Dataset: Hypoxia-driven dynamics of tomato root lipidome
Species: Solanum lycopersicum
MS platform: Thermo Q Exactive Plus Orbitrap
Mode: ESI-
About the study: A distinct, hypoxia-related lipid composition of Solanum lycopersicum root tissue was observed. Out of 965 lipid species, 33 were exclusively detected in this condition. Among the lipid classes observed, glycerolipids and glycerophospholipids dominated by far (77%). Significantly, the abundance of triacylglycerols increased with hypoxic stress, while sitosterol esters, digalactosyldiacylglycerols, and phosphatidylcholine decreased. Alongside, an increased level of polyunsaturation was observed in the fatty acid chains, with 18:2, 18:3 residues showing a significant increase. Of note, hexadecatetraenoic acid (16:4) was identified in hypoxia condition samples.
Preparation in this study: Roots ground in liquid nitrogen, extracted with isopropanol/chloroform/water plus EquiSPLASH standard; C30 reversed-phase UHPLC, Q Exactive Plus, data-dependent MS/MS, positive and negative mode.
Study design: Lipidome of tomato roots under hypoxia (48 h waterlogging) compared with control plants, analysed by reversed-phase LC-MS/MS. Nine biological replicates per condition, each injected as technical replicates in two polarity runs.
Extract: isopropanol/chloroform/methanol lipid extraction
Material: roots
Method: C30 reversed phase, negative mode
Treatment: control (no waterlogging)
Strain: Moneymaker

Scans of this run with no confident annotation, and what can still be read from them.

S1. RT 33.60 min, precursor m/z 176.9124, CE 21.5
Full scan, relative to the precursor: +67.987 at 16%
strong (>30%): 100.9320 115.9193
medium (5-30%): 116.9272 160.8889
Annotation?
Reads as inorganic or metal-containing ion.

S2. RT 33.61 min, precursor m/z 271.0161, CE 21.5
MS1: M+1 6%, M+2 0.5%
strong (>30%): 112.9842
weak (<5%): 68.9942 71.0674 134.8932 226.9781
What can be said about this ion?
Reads as inorganic or metal-containing ion.

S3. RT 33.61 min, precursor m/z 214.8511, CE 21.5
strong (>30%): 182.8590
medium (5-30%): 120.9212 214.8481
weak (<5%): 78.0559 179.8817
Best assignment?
Reads as inorganic or metal-containing ion. This scan alone may not settle the call. The spectrum may be mixed.

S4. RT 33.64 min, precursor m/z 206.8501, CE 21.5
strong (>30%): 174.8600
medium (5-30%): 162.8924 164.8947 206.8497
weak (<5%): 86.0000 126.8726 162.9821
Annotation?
Reads as inorganic or metal-containing ion.

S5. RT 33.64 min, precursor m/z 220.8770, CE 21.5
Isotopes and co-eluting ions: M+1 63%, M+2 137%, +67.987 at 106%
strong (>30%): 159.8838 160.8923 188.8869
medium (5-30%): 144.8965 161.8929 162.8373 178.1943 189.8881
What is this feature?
Reads as inorganic or metal-containing ion.

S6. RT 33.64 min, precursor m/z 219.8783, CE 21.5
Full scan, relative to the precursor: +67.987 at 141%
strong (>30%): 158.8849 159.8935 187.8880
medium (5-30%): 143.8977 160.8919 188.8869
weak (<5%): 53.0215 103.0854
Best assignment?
Reads as inorganic or metal-containing ion.

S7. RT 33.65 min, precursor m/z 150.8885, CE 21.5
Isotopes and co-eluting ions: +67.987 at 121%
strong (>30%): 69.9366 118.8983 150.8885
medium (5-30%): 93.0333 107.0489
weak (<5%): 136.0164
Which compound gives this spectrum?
Reads as inorganic or metal-containing ion.

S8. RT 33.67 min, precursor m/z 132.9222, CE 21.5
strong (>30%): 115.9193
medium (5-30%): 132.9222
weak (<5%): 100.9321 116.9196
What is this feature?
Reads as inorganic or metal-containing ion. This scan alone may not settle the call.

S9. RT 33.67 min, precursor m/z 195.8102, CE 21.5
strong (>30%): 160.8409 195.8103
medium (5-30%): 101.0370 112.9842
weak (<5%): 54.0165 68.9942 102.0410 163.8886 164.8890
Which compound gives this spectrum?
Reads as inorganic or metal-containing ion.

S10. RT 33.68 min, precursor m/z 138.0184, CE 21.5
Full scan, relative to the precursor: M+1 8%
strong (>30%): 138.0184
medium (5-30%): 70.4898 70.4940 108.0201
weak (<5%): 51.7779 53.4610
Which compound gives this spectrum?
Reads as inorganic or metal-containing ion. This scan alone may not settle the call.

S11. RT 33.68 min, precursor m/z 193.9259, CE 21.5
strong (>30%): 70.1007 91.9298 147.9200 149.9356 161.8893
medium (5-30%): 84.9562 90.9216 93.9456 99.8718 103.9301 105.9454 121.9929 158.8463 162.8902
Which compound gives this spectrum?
Reads as inorganic or metal-containing ion. The spectrum may be mixed.

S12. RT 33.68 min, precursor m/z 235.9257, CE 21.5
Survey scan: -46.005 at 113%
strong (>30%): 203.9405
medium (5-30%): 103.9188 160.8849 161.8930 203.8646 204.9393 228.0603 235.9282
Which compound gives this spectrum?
Reads as inorganic or metal-containing ion.

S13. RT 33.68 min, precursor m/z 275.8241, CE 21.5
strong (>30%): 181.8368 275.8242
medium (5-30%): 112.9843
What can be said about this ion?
Reads as inorganic or metal-containing ion. This scan alone may not settle the call.

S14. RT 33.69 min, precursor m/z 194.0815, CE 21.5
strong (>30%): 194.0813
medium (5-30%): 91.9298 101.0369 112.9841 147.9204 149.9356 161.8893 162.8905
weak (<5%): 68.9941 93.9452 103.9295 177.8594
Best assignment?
Reads as inorganic or metal-containing ion. This scan alone may not settle the call. The spectrum may be mixed.

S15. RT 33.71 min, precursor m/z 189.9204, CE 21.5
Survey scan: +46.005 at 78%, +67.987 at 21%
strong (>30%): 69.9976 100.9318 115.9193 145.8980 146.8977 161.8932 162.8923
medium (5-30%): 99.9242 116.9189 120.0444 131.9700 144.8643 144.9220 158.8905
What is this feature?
Reads as inorganic or metal-containing ion.

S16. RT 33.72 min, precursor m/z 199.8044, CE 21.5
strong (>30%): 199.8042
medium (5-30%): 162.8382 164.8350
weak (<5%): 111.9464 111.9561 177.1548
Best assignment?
Reads as inorganic or metal-containing ion.

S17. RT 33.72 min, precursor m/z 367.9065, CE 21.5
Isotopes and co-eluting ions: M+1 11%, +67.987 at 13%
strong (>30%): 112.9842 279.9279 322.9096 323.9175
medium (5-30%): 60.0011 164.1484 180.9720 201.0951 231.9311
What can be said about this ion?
Reads as inorganic or metal-containing ion.

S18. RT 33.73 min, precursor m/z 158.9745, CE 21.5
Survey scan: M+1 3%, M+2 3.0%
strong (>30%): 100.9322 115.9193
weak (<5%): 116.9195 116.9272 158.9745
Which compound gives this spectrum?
Reads as inorganic or metal-containing ion.

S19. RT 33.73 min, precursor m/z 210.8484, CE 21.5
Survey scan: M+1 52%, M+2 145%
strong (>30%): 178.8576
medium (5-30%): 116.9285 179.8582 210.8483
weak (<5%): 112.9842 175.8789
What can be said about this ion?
Reads as inorganic or metal-containing ion.

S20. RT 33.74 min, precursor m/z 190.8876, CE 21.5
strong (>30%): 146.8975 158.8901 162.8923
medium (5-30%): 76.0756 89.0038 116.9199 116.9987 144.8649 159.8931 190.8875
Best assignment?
Reads as inorganic or metal-containing ion. The spectrum may be mixed.

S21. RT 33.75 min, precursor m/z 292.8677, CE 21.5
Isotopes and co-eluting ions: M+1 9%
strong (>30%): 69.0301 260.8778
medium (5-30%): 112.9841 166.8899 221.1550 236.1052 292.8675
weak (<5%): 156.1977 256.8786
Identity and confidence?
Reads as inorganic or metal-containing ion.

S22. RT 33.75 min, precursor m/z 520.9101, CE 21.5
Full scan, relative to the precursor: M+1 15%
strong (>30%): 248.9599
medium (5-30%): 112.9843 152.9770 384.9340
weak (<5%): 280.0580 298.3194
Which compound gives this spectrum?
Reads as inorganic or metal-containing ion.
